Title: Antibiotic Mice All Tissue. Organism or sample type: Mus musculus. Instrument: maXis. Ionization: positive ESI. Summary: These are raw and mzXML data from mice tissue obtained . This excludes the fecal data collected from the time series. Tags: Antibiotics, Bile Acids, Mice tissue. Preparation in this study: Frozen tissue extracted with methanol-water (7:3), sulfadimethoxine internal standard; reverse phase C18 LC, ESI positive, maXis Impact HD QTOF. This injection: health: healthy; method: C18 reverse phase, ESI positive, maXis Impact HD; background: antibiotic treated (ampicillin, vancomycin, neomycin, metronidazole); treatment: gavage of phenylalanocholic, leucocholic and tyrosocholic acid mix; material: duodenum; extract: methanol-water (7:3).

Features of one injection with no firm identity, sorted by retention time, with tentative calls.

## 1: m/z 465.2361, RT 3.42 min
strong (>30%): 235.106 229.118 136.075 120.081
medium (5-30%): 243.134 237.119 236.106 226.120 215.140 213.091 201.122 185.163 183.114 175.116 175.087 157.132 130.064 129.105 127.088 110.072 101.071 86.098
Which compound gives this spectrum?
By mass alone: 127.088 C6H11N2O+, 120.081 C8H10N+, 101.071 C4H9N2O+. Formula: undetermined. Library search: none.

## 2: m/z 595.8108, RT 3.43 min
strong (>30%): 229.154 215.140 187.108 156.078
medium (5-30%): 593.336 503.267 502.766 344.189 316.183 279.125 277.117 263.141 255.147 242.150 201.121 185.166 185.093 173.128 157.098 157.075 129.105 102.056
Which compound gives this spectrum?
By mass alone: 157.075 C10H9N2+. Formula: undetermined. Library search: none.

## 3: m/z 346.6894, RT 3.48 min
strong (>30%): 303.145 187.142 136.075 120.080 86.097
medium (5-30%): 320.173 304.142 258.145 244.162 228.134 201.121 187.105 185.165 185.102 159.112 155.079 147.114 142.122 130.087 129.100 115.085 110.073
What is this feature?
By mass alone: 130.087 C6H12NO2+, 120.080 C8H10N+, 86.097 C5H12N+. Formula: undetermined. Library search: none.

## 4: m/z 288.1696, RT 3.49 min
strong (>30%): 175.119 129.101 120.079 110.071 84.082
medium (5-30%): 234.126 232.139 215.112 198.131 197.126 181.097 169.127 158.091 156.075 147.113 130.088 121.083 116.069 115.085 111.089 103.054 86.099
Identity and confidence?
By mass alone: 116.069 C5H10NO2+, 103.054 C8H7+, 84.082 C5H10N+. Formula: undetermined. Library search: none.

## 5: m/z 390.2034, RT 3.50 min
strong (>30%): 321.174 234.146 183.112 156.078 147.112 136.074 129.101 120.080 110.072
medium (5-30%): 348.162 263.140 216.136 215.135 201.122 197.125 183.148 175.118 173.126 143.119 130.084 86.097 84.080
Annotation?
By mass alone: 147.112 C6H15N2O2+, 120.080 C8H10N+, 86.097 C5H12N+, 84.080 C5H10N+. Formula: undetermined. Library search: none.

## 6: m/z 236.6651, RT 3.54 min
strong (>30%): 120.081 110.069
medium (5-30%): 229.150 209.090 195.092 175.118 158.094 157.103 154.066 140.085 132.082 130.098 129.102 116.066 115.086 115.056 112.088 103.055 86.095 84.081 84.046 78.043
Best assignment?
Formula: undetermined. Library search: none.

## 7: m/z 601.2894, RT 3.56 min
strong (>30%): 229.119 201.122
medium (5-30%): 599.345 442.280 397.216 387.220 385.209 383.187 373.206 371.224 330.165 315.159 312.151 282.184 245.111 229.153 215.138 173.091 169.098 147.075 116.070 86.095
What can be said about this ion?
By mass alone: 147.075 C5H11N2O3+, 116.070 C5H10NO2+, 86.095 C5H12N+. Formula: undetermined. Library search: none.

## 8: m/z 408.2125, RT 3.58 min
strong (>30%): 231.109 166.085 [C9H12NO2+] 129.101 [C6H13N2O+] 120.079 [C8H10N+] 110.071 [C5H8N3+] 86.096 [C5H12N+]
medium (5-30%): 277.115 255.140 226.085 [C11H14O5+•] 215.137 [C10H19N2O3+] 211.116 [C8H19O6+] 186.090 [C12H12NO+] 183.114 [C9H15N2O2+] 178.060 [C8H8N3O2+] 175.116 167.087 156.077 [C6H10N3O2+] 121.082 115.051 [C4H7N2O2+] 112.075 102.057 84.081 [C5H10N+]
Which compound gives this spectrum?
C20H30N3O6+; most likely C20H29N3O6 as [M+H]+. No structure assigned.
Structure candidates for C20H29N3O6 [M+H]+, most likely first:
- Leu-Glu-Phe, CC(C)CC(N)C(=O)NC(CCC(=O)O)C(=O)NC(Cc1ccccc1)C(=O)O, p=0.23
- Glu-Ile-Phe, CCC(C)C(NC(=O)C(N)CCC(=O)O)C(=O)NC(Cc1ccccc1)C(=O)O, p=0.08
- Ile-Glu-Phe, CCC(C)C(N)C(=O)NC(CCC(=O)O)C(=O)NC(Cc1ccccc1)C(=O)O, p=0.04
- Glu-Leu-Phe, CC(C)CC(NC(=O)C(N)CCC(=O)O)C(=O)NC(Cc1ccccc1)C(=O)O, p=0.03
- none of these, p=0.62
